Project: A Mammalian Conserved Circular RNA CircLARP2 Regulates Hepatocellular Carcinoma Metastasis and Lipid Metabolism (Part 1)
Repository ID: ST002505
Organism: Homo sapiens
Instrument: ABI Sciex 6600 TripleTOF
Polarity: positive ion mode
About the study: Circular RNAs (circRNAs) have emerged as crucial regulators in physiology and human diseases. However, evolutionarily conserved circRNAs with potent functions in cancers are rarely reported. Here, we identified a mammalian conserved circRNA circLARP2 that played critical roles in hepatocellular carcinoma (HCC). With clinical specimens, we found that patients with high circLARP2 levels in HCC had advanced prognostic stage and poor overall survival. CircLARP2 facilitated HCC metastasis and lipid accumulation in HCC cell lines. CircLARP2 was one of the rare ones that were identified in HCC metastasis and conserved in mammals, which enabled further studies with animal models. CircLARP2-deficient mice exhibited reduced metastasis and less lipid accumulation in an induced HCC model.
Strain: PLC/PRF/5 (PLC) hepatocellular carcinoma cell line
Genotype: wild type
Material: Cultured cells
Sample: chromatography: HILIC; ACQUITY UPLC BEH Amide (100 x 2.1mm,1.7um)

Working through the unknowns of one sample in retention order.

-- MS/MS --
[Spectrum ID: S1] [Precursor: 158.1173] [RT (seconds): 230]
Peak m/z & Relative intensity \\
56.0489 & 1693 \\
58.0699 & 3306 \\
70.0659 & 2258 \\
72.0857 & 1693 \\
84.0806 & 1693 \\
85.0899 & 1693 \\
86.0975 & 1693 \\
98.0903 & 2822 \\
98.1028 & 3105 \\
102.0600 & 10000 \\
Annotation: Small ions: 86.0975 C5H12N+, 84.0806 C5H10N+, 70.0659 C4H8N+, 56.0489 C3H6N+.

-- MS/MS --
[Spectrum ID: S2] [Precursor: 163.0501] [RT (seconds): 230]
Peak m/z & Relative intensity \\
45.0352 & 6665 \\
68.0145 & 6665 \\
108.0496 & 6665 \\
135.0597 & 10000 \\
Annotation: Best ion formula, uncertain: C8H7N2O2+. Much of the strong signal is not assigned to this ion.

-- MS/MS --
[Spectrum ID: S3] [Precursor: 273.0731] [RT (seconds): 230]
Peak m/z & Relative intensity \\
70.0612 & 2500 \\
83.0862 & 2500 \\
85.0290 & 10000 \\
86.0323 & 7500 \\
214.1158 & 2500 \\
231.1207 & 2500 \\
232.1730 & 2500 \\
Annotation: Small ions: 85.0290 C4H5O2+, 83.0862 C6H11+. The spectrum may be mixed.

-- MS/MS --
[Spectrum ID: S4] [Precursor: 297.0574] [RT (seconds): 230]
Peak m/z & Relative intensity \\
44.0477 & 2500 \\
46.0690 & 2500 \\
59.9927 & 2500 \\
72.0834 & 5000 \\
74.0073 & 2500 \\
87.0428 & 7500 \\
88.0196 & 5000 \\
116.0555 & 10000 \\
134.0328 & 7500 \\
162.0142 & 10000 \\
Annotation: Small ions: 87.0428 C4H7O2+.

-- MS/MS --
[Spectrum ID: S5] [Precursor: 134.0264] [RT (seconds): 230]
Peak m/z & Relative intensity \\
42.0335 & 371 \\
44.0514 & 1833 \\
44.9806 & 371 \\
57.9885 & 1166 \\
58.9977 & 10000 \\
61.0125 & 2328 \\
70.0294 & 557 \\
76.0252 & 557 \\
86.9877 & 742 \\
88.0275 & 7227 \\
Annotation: Composition C4H8NO2S+; not identified further. Much of the strong signal is not assigned to this ion.

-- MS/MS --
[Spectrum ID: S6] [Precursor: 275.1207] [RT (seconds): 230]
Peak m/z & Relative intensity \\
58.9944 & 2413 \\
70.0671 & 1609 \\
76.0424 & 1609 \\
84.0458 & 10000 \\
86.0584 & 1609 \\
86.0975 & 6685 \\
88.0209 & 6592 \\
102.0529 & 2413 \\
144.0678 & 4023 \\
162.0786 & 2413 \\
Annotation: Small ions: 86.0975 C5H12N+. The spectrum may be mixed.

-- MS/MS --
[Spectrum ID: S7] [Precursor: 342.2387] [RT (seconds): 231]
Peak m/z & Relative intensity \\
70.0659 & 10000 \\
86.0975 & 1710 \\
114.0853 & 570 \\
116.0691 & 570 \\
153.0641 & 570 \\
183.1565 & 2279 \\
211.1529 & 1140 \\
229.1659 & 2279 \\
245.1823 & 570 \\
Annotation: Tentatively diprotin A, CCC(C)C(N)C(=O)N1CCCC1C(=O)NC(C(=O)O)C(C)CC or a related isomer (C17H31N3O4, [M+H]+). Class: Carboxylic acids and derivatives. A better scan would help confirm this. Estimated probability 0.57.
Chance of each structure for C17H31N3O4 [M+H]+: diprotin A, CCC(C)C(N)C(=O)N1CCCC1C(=O)NC(C(=O)O)C(C)CC, p=57%; Ile-Pro-Leu, CCC(C)C(N)C(=O)N1CCCC1C(=O)NC(CC(C)C)C(=O)O, p=4%; Leu-Pro-Ile, CCC(C)C(NC(=O)C1CCCN1C(=O)C(N)CC(C)C)C(=O)O, p=3%; other, p=36%
Fragment ions: 116.0691 C5H10NO2+; 86.0975 C5H12N+; 70.0659 C4H8N+

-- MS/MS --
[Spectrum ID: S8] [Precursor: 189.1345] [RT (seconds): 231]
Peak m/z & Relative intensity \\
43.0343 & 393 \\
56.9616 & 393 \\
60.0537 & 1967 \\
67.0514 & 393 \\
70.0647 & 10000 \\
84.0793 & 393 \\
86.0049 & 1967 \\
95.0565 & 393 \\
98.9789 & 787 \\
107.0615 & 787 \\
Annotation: Best ion formula, uncertain: C7H17N4O2+. The call may need more than this one scan. Estimated probability 0.78.
Chance of each structure for C7H16N4O2 [M+H]+: Arginine methyl ester, COC(=O)C(N)CCCN=C(N)N, p=16%; other, p=84%
Fragment ions: 107.0615 C6H7N2+ (loss of CH10N2O2); 70.0647 C4H8N+ (loss of C3H9N3O2)
